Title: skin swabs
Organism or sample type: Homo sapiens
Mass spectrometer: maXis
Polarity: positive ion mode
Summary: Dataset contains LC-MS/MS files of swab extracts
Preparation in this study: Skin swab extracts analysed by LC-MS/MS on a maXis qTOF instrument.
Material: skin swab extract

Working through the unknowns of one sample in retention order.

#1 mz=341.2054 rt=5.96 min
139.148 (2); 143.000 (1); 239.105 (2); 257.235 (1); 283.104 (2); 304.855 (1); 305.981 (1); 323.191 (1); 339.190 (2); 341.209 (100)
Ion formula C20H30NaO3+; adduct and structure open. Another ion of the same compound would help confirm this.

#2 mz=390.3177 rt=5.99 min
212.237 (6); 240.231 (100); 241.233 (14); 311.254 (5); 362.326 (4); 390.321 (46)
Ion formula probably C21H44NO5+. A better scan would help confirm this.
Ranked candidates for C21H43NO5 [M+H]+: CCCCCCCCCCCCN(C=O)CCOCCOCCOCCO (in silico), p=14%; something else, p=86%
Fragment ions: 390.321 C21H44NO5+ (precursor); 362.326 C20H44NO4+ loss of CO; 311.254 C19H35O3+ loss of C2H9NO2; 240.231 C15H30NO+ loss of C6H14O4; 212.237 C14H30N+ loss of C7H14O5

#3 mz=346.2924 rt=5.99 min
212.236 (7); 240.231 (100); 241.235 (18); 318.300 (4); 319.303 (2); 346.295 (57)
C19H40NO4+; most likely C19H39NO4 as [M+H]+. No structure assigned.
Ranked candidates for C19H39NO4 [M+H]+: CCCCCCCCCCCCN(C=O)CCOCCOCCO (in silico), p=15%; something else, p=85%
Fragment ions: 346.295 C19H40NO4+ (precursor); 318.300 C18H40NO3+ loss of CO; 240.231 C15H30NO+ loss of C4H10O3; 212.236 C14H30N+ loss of C5H10O4

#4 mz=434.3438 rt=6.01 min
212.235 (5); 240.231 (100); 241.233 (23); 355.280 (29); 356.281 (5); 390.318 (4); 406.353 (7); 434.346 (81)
C23H48NO6+; most likely C23H47NO6 as [M+H]+. No structure assigned.
Ranked candidates for C23H47NO6 [M+H]+: CCCCCCCCCCCCN(C=O)CCOCCOCCOCCOCCO (in silico), p=23%; something else, p=77%
Fragment ions: 434.346 C23H48NO6+ (precursor); 406.353 C22H48NO5+ loss of CO; 390.318 C21H44NO5+ loss of C2H4O; 355.280 C21H39O4+ loss of C2H9NO2; 240.231 C15H30NO+ loss of C8H18O5; 212.235 C14H30N+

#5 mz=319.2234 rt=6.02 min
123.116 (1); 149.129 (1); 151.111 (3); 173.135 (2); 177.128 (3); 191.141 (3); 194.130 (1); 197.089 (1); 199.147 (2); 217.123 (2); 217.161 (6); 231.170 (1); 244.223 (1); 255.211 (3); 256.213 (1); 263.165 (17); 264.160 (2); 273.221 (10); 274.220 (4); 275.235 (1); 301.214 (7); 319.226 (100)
Ion formula probably C20H31O3+.
Fragment ions: 319.226 C20H31O3+ (precursor); 301.214 C20H29O2+ loss of H2O; 275.235 C19H31O+ loss of CO2; 273.221 C19H29O+ loss of CH2O2; 263.165 C16H23O3+ loss of C4H8; 255.211 C19H27+ loss of CH2O2 + H2O; 217.161 C15H21O+ loss of C5H10O2; 217.123 C14H17O2+ loss of C6H14O; 199.147 C15H19+ loss of C5H12O3; 191.141 C13H19O+ loss of C7H12O2; 177.128 C12H17O+ loss of C8H14O2; 151.111 C10H15O+ loss of C10H16O2; 123.116 C9H15+ loss of C11H16O3

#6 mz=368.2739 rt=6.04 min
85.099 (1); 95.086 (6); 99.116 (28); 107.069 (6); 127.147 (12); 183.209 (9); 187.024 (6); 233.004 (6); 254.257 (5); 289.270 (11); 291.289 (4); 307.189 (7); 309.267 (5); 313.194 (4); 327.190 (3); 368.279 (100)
Ion formula probably C19H39NNaO4+. Another ion of the same compound would help confirm this.
Fragment ions: 368.279 C19H39NNaO4+ (precursor); 289.270 C17H37O3+ loss of C2H2NNaO; 183.209 C13H27+ loss of C6H12NNaO4; 127.147 C9H19+; 107.069 C4H11O3+; 99.116 C7H15+; 95.086 C7H11+

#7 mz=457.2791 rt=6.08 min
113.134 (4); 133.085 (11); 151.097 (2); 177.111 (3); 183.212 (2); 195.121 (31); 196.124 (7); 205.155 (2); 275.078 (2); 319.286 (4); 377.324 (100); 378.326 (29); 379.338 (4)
Tentatively CCCCCCCCCCCCCOCCOCCOCCOCCOS(=O)(=O)O or a related isomer (C21H44O8S, [M+H]+). Class: Organic sulfuric acids and derivatives.
Ranked candidates for C21H44O8S [M+H]+: CCCCCCCCCCCCCOCCOCCOCCOCCOS(=O)(=O)O, p=62%; something else, p=38%
Fragment ions: 377.324 C21H45O5+ loss of SO3; 133.085 C6H13O3+

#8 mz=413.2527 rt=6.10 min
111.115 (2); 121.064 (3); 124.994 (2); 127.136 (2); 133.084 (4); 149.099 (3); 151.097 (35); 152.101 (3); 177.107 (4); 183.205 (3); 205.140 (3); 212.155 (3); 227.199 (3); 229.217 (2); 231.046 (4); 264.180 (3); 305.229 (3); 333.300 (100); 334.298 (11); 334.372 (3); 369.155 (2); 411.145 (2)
Tentatively 2-[2-(2-tridecoxyethoxy)ethoxy]ethyl hydrogen sulfate, CCCCCCCCCCCCCOCCOCCOCCOS(=O)(=O)O or a related isomer (C19H40O7S, [M+H]+). Class: Organic sulfuric acids and derivatives. A better scan would help confirm this.
Ranked candidates for C19H40O7S [M+H]+: 2-[2-(2-tridecoxyethoxy)ethoxy]ethyl hydrogen sulfate, CCCCCCCCCCCCCOCCOCCOCCOS(=O)(=O)O, p=52%; something else, p=48%
Fragment ions: 333.300 C19H41O4+ loss of SO3; 151.097 C6H15O4+

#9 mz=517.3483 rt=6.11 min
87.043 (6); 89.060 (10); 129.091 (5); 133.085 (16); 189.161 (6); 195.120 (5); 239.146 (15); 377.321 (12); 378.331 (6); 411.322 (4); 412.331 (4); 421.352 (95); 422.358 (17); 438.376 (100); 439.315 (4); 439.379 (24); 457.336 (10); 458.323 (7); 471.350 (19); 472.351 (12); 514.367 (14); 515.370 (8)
Ion formula C31H49O6+; adduct and structure open. A better scan would help confirm this. Some main peaks are unassigned, so the spectrum may be mixed.

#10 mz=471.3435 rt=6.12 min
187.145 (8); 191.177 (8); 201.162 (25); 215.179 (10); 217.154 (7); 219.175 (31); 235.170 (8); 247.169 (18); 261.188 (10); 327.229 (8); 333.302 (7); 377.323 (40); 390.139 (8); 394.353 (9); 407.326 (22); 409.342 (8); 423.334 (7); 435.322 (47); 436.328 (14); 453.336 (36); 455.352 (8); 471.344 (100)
C30H47O4+; most likely C30H46O4 as [M+H]+. No structure assigned. Class: Prenol lipids.
Ranked candidates: C=C(C)C1CCC2(C(=O)O)CCC3(C)C(CCC4C5(C)CCC(=O)C(C)(C)C5C(O)CC43C)C12 as [M+H]+, p=44%; Asiatic Acid, CC1CCC2(C(=O)O)CCC3(C)C(=CCC4C5(C)CC(O)C(O)C(C)(CO)C5CCC43C)C2C1C as [M+H-H2O]+, p=12%; CC1(C)CCC2(C(=O)O)CCC3(C)C(=CCC4C5(C)CCC(=O)C(C)(CO)C5CCC43C)C2C1 as [M+H]+, p=9%; something else, p=35%
Fragment ions: 471.344 C30H47O4+ (precursor); 453.336 C30H45O3+ loss of H2O; 435.322 C30H43O2+ loss of 2 H2O; 409.342 C29H45O+ loss of CH2O3; 407.326 C29H43O+ loss of CH2O2 + H2O; 377.323 C28H41+ loss of C2H6O4; 333.302 C19H41O4+ loss of C11H6; 327.229 C22H31O2+ loss of C8H16O2; 247.169 C16H23O2+; 235.170 C15H23O2+; 219.175 C15H23O+; 215.179 C16H23+; 201.162 C15H21+

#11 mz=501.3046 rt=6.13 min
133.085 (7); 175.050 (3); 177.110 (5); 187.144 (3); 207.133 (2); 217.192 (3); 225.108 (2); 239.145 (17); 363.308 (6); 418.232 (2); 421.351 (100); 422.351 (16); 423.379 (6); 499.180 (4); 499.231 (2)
Tentatively CCCCCCCCCCCCCOCCOCCOCCOCCOCCOS(=O)(=O)O or a related isomer (C23H48O9S, [M+H]+). Class: Organic sulfuric acids and derivatives. A better scan would help confirm this.
Ranked candidates for C23H48O9S [M+H]+: CCCCCCCCCCCCCOCCOCCOCCOCCOCCOS(=O)(=O)O, p=56%; something else, p=44%
Fragment ions: 421.351 C23H49O6+ loss of SO3; 363.308 C20H43O5+ loss of C3H6O4S; 133.085 C6H13O3+

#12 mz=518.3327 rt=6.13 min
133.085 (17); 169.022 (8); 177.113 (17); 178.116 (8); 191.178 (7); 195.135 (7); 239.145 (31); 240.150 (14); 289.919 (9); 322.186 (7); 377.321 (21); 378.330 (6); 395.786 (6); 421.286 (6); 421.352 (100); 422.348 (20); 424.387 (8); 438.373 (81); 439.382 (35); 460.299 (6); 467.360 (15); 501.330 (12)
Tentatively CCCCCCCCCCCCCOCCOCCOCCOCCOCCOS(=O)(=O)O or a related isomer (C23H48O9S, [M+NH4]+).
Ranked candidates for C23H48O9S [M+NH4]+: CCCCCCCCCCCCCOCCOCCOCCOCCOCCOS(=O)(=O)O, p=59%; something else, p=41%
Fragment ions: 422.348 C22H48NO6+ loss of CH4O3S; 421.352 C23H49O6+ loss of H3NO3S; 377.321 C21H45O5+ loss of C2H7NO4S; 191.178 C14H23+; 177.113 C8H17O4+; 133.085 C6H13O3+

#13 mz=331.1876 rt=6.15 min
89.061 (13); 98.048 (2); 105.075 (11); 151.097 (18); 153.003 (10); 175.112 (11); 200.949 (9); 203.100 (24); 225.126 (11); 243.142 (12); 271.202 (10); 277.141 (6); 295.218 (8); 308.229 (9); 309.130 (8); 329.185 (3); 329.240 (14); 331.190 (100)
Ion formula probably C20H27O4+. A better scan would help confirm this.

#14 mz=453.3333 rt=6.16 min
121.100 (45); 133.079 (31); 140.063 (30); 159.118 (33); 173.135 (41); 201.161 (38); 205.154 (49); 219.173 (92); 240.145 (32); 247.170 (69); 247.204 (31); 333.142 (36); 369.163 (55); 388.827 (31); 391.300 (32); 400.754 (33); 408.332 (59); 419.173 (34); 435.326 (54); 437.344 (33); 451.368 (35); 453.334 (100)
Ion formula probably C30H45O3+. A better scan would help confirm this. Some main peaks are unassigned, so the spectrum may be mixed.

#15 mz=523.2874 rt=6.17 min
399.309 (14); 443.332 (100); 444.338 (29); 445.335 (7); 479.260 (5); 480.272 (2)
Tentatively CCCCCCCCCCCCCOCCOCCOCCOCCOCCOS(=O)(=O)O or a related isomer (C23H48O9S, [M+Na]+). Class: Organic sulfuric acids and derivatives.
Ranked candidates for C23H48O9S [M+Na]+: CCCCCCCCCCCCCOCCOCCOCCOCCOCCOS(=O)(=O)O, p=63%; something else, p=37%
Fragment ions: 479.260 C21H44NaO8S+ loss of C2H4O; 443.332 C23H48NaO6+ loss of SO3; 399.309 C21H44NaO5+ loss of C2H4O4S

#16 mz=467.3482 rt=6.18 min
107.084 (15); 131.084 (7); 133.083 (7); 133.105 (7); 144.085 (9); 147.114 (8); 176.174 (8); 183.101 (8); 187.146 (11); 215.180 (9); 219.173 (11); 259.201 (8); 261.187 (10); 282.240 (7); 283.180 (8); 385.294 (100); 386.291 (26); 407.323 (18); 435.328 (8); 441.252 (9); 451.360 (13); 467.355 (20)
Ion formula probably C31H47O3+. A better scan would help confirm this. Some main peaks are unassigned, so the spectrum may be mixed.

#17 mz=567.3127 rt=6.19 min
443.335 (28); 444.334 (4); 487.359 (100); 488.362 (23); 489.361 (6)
Likely CCCCCCCCCCCCCOCCOCCOCCOCCOCCOCCOS(=O)(=O)O or a close isomer (C25H52O10S, [M+Na]+). Class: Organic sulfuric acids and derivatives.
Ranked candidates for C25H52O10S [M+Na]+: CCCCCCCCCCCCCOCCOCCOCCOCCOCCOCCOS(=O)(=O)O, p=72%; something else, p=28%
Fragment ions: 487.359 C25H52NaO7+ loss of SO3; 443.335 C23H48NaO6+ loss of C2H4O4S

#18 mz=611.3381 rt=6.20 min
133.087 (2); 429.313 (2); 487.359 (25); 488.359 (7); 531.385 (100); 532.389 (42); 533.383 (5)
Tentatively CCCCCCCCCCCCCOCCOCCOCCOCCOCCOCCOCCOS(=O)(=O)O or a related isomer (C27H56O11S, [M+Na]+). Class: Organic sulfuric acids and derivatives.
Ranked candidates for C27H56O11S [M+Na]+: CCCCCCCCCCCCCOCCOCCOCCOCCOCCOCCOCCOS(=O)(=O)O, p=60%; something else, p=40%
Fragment ions: 531.385 C27H56NaO8+ loss of SO3; 487.359 C25H52NaO7+ loss of C2H4O4S

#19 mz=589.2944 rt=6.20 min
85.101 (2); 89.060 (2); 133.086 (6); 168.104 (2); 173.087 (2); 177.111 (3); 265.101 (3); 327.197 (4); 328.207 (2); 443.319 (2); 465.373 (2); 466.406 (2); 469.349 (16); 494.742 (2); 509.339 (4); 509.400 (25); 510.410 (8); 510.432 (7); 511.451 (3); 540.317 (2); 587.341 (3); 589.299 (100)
Precursor loses SO3 to 509.339. Low-mass fragments fit 89.060 C4H9O2+, 85.101 C6H13+.

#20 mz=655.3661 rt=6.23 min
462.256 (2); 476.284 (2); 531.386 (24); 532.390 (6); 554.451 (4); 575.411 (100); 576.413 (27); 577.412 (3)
Tentatively CCCCCCCCCCCCCOCCOCCOCCOCCOCCOCCOCCOCCOS(=O)(=O)O or a related isomer (C29H60O12S, [M+Na]+). Class: Organic sulfuric acids and derivatives.
Ranked candidates for C29H60O12S [M+Na]+: CCCCCCCCCCCCCOCCOCCOCCOCCOCCOCCOCCOCCOS(=O)(=O)O, p=53%; something else, p=47%
Fragment ions: 575.411 C29H60NaO9+ loss of SO3; 531.386 C27H56NaO8+ loss of C2H4O4S

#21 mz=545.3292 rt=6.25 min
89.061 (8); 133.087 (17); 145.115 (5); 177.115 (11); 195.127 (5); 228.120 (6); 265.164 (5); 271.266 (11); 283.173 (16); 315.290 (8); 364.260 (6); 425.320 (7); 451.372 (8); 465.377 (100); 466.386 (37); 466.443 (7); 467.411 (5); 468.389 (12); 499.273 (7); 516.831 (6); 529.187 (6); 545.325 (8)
Ion formula probably C25H53O10S+. A better scan would help confirm this.
Ranked candidates for C25H52O10S [M+H]+: CCCCCCCCCCCCCOCCOCCOCCOCCOCCOCCOS(=O)(=O)O, p=28%; something else, p=72%
Fragment ions: 465.377 C25H53O7+ loss of SO3; 315.290 C19H39O3+; 271.266 C17H35O2+; 133.087 C6H13O3+; 89.061 C4H9O2+

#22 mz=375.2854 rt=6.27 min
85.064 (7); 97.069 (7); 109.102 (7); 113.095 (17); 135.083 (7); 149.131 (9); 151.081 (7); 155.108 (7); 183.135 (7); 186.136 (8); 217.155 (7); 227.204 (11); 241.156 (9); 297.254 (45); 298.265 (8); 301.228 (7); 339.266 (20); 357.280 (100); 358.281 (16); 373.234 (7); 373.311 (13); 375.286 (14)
Ion formula probably C24H39O3+.
Fragment ions: 375.286 C24H39O3+ (precursor); 357.280 C24H37O2+ loss of H2O; 339.266 C24H35O+ loss of 2 H2O; 297.254 C22H33+ loss of C2H6O3; 155.108 C9H15O2+; 149.131 C11H17+; 113.095 C7H13O+; 109.102 C8H13+; 85.064 C5H9O+
